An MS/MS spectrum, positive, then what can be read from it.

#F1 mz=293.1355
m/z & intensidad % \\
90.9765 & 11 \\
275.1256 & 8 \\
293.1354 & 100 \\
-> Ion formula probably C14H22NaO5+. Another ion of the same compound would help confirm this. RT 2.1 min.
